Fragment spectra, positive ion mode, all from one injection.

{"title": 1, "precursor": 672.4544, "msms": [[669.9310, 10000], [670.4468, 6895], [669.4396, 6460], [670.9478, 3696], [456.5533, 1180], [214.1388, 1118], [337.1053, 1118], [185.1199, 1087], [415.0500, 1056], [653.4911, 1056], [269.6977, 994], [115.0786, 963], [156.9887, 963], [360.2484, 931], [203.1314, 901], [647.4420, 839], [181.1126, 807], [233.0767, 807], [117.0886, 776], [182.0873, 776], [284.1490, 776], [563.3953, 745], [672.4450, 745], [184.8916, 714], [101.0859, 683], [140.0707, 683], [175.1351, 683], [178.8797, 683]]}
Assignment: Fragments with one fitting formula: 140.0707 C7H10NO2+. No formula scored well. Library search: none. It comes off at 495 s.

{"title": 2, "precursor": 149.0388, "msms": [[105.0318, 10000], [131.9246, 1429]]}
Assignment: Best ion formula, uncertain: C12H5+. May be an in-source fragment. It comes off at 337 s.

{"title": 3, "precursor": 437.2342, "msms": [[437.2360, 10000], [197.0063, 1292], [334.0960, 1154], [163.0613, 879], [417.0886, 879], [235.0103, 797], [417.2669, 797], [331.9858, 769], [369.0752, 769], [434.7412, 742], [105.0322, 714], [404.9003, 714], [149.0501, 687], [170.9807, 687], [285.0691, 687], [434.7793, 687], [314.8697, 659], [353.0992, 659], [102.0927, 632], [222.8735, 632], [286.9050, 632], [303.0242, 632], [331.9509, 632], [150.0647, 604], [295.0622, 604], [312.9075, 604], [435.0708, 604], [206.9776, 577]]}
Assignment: Best ion formula, uncertain: C18H38NaO10+. This ion alone may not settle the call. It comes off at 146 s.

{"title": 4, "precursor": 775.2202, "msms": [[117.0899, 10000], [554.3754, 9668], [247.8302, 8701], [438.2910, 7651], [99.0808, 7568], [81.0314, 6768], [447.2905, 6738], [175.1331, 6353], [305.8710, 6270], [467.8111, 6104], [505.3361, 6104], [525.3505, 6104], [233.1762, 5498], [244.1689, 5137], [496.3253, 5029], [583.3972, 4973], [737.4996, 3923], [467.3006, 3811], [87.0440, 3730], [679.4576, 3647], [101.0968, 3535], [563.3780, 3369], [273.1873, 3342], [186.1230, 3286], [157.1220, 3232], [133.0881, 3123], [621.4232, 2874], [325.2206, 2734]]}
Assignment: Fragments with one fitting formula: 101.0968 C6H13O+, 99.0808 C6H11O+, 87.0440 C4H7O2+. No formula scored well. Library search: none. It comes off at 597 s.

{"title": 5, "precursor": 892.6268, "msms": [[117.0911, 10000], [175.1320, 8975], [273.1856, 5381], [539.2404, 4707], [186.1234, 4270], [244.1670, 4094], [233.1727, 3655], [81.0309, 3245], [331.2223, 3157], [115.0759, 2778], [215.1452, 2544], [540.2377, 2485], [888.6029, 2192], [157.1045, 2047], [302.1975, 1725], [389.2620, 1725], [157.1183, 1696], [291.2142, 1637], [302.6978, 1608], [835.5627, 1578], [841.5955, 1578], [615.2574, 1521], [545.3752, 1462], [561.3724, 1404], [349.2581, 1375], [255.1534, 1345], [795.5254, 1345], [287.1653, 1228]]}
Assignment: Fragments with one fitting formula: 117.0911 C6H13O2+, 115.0759 C6H11O2+. No formula scored well. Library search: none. It comes off at 563 s.

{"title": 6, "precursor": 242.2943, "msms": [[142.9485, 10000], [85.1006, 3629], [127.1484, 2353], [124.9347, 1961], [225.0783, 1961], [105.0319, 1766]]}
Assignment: No formula scored well. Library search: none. It comes off at 451 s.

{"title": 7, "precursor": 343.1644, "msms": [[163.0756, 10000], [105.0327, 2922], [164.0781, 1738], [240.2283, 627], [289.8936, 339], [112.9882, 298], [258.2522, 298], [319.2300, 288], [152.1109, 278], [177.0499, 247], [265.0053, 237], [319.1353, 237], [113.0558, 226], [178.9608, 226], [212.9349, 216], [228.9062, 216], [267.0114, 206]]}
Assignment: Ranked ion formulas (unconfirmed): C19H23N2O4+ (score 0.58, explains 43%). The first would be C19H22N2O4 as [M+H]+. Assuming C19H23N2O4+: assigned ions: 163.0756 C10H11O2+, 105.0327 C7H5O+. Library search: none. It comes off at 268 s.

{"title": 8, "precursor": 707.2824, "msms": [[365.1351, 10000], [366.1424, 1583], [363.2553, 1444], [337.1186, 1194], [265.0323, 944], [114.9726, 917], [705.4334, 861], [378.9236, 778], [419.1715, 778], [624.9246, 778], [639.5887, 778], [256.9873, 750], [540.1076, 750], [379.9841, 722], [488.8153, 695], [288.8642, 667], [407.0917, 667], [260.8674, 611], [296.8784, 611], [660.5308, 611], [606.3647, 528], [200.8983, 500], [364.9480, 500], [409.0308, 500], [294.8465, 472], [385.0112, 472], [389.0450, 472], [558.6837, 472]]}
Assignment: Best ion formula, uncertain: C40H44NaO10+. Estimated probability 0.63. It comes off at 358 s.
Peak assignments: 265.0323 = C10H10NaO7+ | 337.1186 = C22H18NaO2+ | 365.1351 = C20H22NaO5+ | 366.1424 = C20H23NaO5+• | 407.0917 = C26H15O5+ | 419.1715 = C22H27O8+

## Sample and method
MS platform: maXis
Run type: blank
Data set: Danone fermentation study
Keywords: fecal, fermentation, fermented foods
